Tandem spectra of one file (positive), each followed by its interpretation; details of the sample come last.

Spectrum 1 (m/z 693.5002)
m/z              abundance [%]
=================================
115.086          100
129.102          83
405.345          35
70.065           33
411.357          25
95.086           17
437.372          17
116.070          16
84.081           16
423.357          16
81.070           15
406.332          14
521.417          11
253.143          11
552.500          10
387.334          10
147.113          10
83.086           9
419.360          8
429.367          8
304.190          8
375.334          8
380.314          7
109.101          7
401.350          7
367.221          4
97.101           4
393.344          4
Small ions: 147.113 C6H15N2O2+, 129.102 C6H13N2O+, 116.070 C5H10NO2+, 115.086 C5H11N2O+, 109.101 C8H13+, 95.086 C7H11+, 84.081 C5H10N+, 83.086 C6H11+, 81.070 C6H9+, 70.065 C4H8N+. Often a marker: 84.081 (lysine or pipecolate immonium), 70.065 (proline immonium); isomers are possible. Tentative formulas, best first: C39H69N2O8+ (100% of fragment height). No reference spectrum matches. Eluted at 1305 s.

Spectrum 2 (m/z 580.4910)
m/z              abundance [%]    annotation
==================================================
76.040           100              C2H6NO2+
326.267          36               C19H36NO3+
233.225          15
97.101           15               C7H13+
121.101          14               C9H13+
109.101          13               C8H13+
81.070           12               C6H9+
83.086           11               C6H11+
95.086           11               C7H11+
135.116          9                C10H15+
111.116          9                C8H15+
184.072          8
280.262          8                C18H34NO+
251.235          8
69.070           7                C5H9+
57.070           7                C4H9+
439.339          7                C26H47O5+
123.116          6                C9H15+
149.132          6                C11H17+
[M+H]+ of C35H65NO5; a weak lead is 2-[9-[(Z)-hexadec-9-enoyl]oxyheptadecanoylamino]acetic acid, CCCCCCC=CCCCCCCCC(=O)OC(CCCCCCCC)CCCCCCCC(=O)NCC(=O)O or something close to it. Eluted at 1315 s.
Ranked candidates for C35H65NO5 [M+H]+: 2-[9-[(Z)-hexadec-9-enoyl]oxyheptadecanoylamino]acetic acid, CCCCCCC=CCCCCCCCC(=O)OC(CCCCCCCC)CCCCCCCC(=O)NCC(=O)O (12%); 2-[8-[(Z)-heptadec-9-enoyl]oxyhexadecanoylamino]acetic acid, CCCCCCCC=CCCCCCCCC(=O)OC(CCCCCCCC)CCCCCCC(=O)NCC(=O)O (7%); something else (81%)

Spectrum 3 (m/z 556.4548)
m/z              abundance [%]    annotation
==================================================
76.040           100              C2H6NO2+
74.097           79               C4H12N+
334.239          37
89.060           31
298.236          30               C17H32NO3+
483.316          28
133.085          21
223.205          19               C15H27O+
205.194          15               C15H25+
217.161          12
109.101          12               C8H13+
139.042          12
83.086           12               C6H11+
121.101          12               C9H13+
332.224          12
135.116          11               C10H15+
57.070           10               C4H9+
121.031          10
97.101           9                C7H13+
71.086           9                C5H11+
251.167          8
277.182          8
250.252          8                C17H32N+
69.070           8                C5H9+
123.116          7                C9H15+
81.070           7                C6H9+
371.189          7
95.085           7                C7H11+
Ion C32H62NO6+, likely [M+H]+ of C32H61NO6; structure open. Eluted at 1320 s.

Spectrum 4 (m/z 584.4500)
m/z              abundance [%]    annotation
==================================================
340.319          100              C21H42NO2+
123.117          18               C9H15+
283.262          15               C18H35O2+
89.060           7
584.450          6                precursor
145.049          6                C6H9O4+
333.225          5
Ion C33H62NO7+, likely [M+H]+ of C33H61NO7; structure open. Likely class: Fatty Acyls. Eluted at 1322 s.
Ranked candidates for C33H61NO7 [M+H]+: CCCCCCCCCCCCCCCC(=O)OCCN1C(C)(C)CC(OC(=O)CCC(=O)OCCO)CC1(C)C (in silico) (19%); something else (81%)

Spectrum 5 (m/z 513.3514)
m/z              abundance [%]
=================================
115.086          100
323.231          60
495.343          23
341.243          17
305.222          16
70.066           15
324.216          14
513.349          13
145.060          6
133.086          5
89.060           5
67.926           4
Precursor loses H2O to 495.343. Tentative formulas, best first: C27H49N2O7+ (86% of fragment height); C28H45N6O3+ (88% of fragment height). If right, neutral C27H48N2O7, [M+H]+. Assuming C27H49N2O7+: fragment formulas: 495.343 C27H47N2O6+, 341.243 C18H33N2O4+, 324.216 C18H30NO4+, 323.231 C18H31N2O3+, 305.222 C18H29N2O2+, 145.060 C5H9N2O3+, 115.086 C5H11N2O+, 70.066 C4H8N+. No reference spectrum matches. Eluted at 1329 s.

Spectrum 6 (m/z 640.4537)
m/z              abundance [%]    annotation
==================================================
542.489          100              C34H65NNaO2+ loss of H2O4S
354.206          22               C17H33NNaO3S+
250.252          11               C17H32N+
145.060          8
540.472          8
558.482          8                C34H65NNaO3+ loss of H2O3S
115.086          8
308.255          7                C17H35NNaO2+
106.050          4                C3H8NO3+
316.259          4                C19H35NNaO+
237.220          4                C16H29O+
Best ion formula, uncertain: C34H67NNaO6S+. Eluted at 1332 s.
Ranked candidates for C34H67NO6S [M+Na]+: Flavocristamide A, CC(C)CCCCCCCCCC=CC(O)C(CS(=O)(=O)O)NC(=O)CC(O)CCCCCCCCCCCC(C)C (38%); something else (62%)

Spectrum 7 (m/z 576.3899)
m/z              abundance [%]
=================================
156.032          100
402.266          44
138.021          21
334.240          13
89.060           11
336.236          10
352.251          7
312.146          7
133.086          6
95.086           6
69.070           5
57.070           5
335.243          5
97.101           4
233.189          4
Small ions: 133.086 C6H13O3+, 95.086 C7H11+, 89.060 C4H9O2+, 69.070 C5H9+. Tentative formulas, best first: C30H58NO7S+ (89% of fragment height). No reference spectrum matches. Eluted at 1332 s.

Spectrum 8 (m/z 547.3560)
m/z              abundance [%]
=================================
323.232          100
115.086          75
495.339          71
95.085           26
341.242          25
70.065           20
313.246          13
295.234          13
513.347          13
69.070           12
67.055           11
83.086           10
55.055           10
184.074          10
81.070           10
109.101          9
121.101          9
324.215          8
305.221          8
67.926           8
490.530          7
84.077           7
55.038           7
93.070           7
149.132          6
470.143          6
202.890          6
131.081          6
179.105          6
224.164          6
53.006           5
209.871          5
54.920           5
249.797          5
Small ions: 149.132 C11H17+, 131.081 C5H11N2O2+, 121.101 C9H13+, 115.086 C5H11N2O+, 109.101 C8H13+, 95.085 C7H11+, 93.070 C7H9+, 83.086 C6H11+, 81.070 C6H9+, 70.065 C4H8N+, 69.070 C5H9+, 67.055 C5H7+, 55.055 C4H7+. Often a marker: 70.065 (proline immonium); isomers are possible. Formula: undetermined. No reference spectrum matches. Eluted at 1333 s.

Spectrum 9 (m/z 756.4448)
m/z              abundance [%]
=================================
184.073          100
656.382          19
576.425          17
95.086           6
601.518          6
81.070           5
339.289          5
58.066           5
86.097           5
Small ions: 95.086 C7H11+, 81.070 C6H9+, 58.066 C3H8N+. Formula: undetermined. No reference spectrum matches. Eluted at 1333 s.

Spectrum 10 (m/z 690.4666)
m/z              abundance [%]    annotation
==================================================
535.434          100              C33H59O5+
95.086           30               C7H11+
81.070           29               C6H9+
58.066           25               C3H8N+
184.073          19               C5H15NO4P+
147.116          15               C11H15+
85.065           13               C5H9O+
165.127          12               C11H17O+
83.086           10               C6H11+
67.055           10               C5H7+
109.101          10               C8H13+
123.116          9                C9H15+
69.070           9                C5H9+
121.101          8                C9H13+
97.101           8                C7H13+
183.137          6                C11H19O2+
549.485          6                C35H65O4+
135.116          6                C10H15+
71.049           5                C4H7O+
137.132          4                C10H17+
Ion C36H69NO9P+, likely [M+H]+ of C36H68NO9P; structure open. Likely class: Glycerophospholipids. Eluted at 1336 s.

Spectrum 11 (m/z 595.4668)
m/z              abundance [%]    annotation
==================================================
115.087          100              C5H11N2O+
70.066           27               C4H8N+
405.347          22               C25H45N2O2+
406.331          12               C25H44NO3+
423.358          11               C25H47N2O3+
387.337          10               C25H43N2O+
291.268          7                C20H35O+
116.071          7                C5H10NO2+
577.457          6                C34H61N2O5+ loss of H2O
133.097          4                C5H13N2O2+
Ion C34H63N2O6+, likely [M+H]+ of C34H62N2O6; structure open. Eluted at 1340 s.

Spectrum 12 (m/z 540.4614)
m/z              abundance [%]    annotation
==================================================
340.321          100              C21H42NO2+
76.040           50
123.117          36               C9H15+
283.265          20
67.033           18
298.237          18               C17H32NO3+
109.101          8                C8H13+
81.070           7                C6H9+
223.206          6
121.102          6                C9H13+
83.086           6                C6H11+
149.133          5                C11H17+
442.063          4
Best ion formula, uncertain: C32H62NO5+. Eluted at 1341 s.

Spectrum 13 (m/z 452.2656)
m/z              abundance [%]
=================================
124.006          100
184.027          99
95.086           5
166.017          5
Tentative formulas, best first: C21H42NO7S+ (96% of fragment height). Assuming C21H42NO7S+: peaks explained: 184.027 C4H10NO5S+, 166.017 C4H8NO4S+, 124.006 C2H6NO3S+, 95.086 C7H11+. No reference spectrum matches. Eluted at 1345 s.

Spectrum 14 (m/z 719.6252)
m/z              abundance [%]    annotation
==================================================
129.102          100              C6H13N2O+
437.372          41               C26H49N2O3+
84.081           25               C5H10N+
719.627          24               precursor
419.361          23               C26H47N2O2+
455.382          15               C26H51N2O4+
406.330          15               C25H44NO3+
401.351          12               C26H45N2O+
147.112          12               C6H15N2O2+
116.070          10               C5H10NO2+
173.091          5                C7H13N2O3+
155.081          5                C7H11N2O2+
70.065           5                C4H8N+
[M+H]+ of C44H82N2O5; a weak lead is CCCCCCCC=CCCCCCCCC(=O)OC(CCCC=CCCCCCCCC)CCCCCCCC(=O)NC(CCCN)C(=O)O or something close to it. Likely class: Carboxylic acids and derivatives. Eluted at 1346 s.

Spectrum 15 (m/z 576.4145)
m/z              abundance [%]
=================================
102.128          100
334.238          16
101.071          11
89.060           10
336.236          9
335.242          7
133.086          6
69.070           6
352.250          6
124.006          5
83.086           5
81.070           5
Small ions: 133.086 C6H13O3+, 102.128 C6H16N+, 101.071 C4H9N2O+, 89.060 C4H9O2+, 83.086 C6H11+, 69.070 C5H9+. Formula: undetermined. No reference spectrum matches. Eluted at 1349 s.

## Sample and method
Organism: Postechiella marina
MS platform: Q Exactive Plus
Preparation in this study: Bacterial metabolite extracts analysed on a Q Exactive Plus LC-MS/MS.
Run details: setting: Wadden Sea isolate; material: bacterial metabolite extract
Project: microbeMASST submission MPI Bremen
Keywords: Bacteria, Metabolite extract
